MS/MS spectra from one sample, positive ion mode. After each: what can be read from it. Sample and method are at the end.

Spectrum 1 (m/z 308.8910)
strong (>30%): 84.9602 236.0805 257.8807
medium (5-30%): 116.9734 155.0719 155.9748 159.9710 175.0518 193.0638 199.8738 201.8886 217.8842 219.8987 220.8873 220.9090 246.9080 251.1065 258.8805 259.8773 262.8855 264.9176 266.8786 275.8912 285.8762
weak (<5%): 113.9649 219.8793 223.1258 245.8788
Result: Reads as inorganic or metal-containing ion. tR 663 s.

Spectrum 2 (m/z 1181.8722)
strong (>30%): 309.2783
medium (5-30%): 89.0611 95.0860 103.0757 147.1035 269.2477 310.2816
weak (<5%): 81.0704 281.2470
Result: Low-mass fragments fit 95.0860 C7H11+, 89.0611 C4H9O2+. No confident formula. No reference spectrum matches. tR 636 s.

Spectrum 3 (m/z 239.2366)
strong (>30%): 81.0714 [C6H9+] 83.0871 [C6H11+] 85.1027 [C6H13+] 95.0871 [C7H11+] 109.1029 [C8H13+]
medium (5-30%): 96.0905 97.1028 [C7H13+] 123.1187 [C9H15+]
Result: Tentatively Palmitic acid, CCCCCCCCCCCCCCCC(=O)O or a related isomer (C16H32O2, [M+H-H2O]+). tR 494 s.
Structure candidates for C16H32O2 [M+H-H2O]+, most likely first: 59% Palmitic acid, CCCCCCCCCCCCCCCC(=O)O | 41% other

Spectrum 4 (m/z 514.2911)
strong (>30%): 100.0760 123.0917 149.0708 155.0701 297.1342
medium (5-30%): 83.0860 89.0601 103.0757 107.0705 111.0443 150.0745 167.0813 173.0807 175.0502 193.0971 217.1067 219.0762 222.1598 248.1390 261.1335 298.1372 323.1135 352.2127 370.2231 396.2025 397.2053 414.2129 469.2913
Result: Low-mass fragments fit 107.0705 C4H11O3+, 89.0601 C4H9O2+, 83.0860 C6H11+. No confident formula. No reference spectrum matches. tR 279 s.

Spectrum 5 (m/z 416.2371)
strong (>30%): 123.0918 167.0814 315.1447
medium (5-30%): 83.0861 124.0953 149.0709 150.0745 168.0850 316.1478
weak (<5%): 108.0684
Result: Tentative composition C22H31N4O4+. The selected precursor is its M+1 isotope peak. tR 202 s.

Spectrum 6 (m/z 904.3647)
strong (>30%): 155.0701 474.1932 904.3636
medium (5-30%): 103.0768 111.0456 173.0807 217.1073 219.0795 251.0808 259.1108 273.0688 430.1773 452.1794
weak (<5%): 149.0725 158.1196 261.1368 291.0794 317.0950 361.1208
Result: Low-mass fragments fit 111.0456 C6H7O2+, 103.0768 C5H11O2+. No confident formula. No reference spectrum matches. tR 330 s.

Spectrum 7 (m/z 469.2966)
strong (>30%): 100.0760 [C5H10NO+] 103.0757 [C5H11O2+] 114.0916 [C6H12NO+] 149.0709 [C8H9N2O+] 155.0701 158.1175 [C8H16NO2+] 323.1136 352.2130 [C20H26N5O+] 396.2027 [C21H26N5O3+ loss of C4H11N] 397.2055
medium (5-30%): 83.0496 [C5H7O+] 85.0661 [C5H9O+] 87.0446 [C4H7O2+] 89.0602 111.0444 [C6H7O2+] 123.0919 [C7H11N2+] 129.0549 [C6H9O3+] 133.0875 147.1016 [C7H15O3+] 173.0811 175.0527 193.0971 [C10H13N2O2+] 217.1069 219.0799 [C16H11O+] 222.1602 [C12H20N3O+] 230.1290 [C13H16N3O+] 248.1392 [C13H18N3O2+] 353.2163
Result: Likely formula C25H36N6O3 ([M+H]+, ion C25H37N6O3+). tR 255 s.

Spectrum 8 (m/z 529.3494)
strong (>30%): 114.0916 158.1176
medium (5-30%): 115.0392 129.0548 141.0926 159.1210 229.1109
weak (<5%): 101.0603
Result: Low-mass fragments fit 141.0926 C8H13O2+. Ranked ion formulas (unconfirmed): C27H49N2O8+ (score 0.11, explains 84%). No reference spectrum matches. tR 171 s.

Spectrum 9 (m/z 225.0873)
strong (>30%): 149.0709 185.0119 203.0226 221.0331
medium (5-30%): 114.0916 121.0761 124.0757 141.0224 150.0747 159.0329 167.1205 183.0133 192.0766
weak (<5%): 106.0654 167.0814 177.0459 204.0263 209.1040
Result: Likely formula C10H12N2O4 ([M+H]+, ion C10H13N2O4+). Some main peaks are unassigned, so the spectrum may be mixed. tR 45 s.

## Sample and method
Organism: Homo sapiens
Mass spectrometer: Q Exactive
Study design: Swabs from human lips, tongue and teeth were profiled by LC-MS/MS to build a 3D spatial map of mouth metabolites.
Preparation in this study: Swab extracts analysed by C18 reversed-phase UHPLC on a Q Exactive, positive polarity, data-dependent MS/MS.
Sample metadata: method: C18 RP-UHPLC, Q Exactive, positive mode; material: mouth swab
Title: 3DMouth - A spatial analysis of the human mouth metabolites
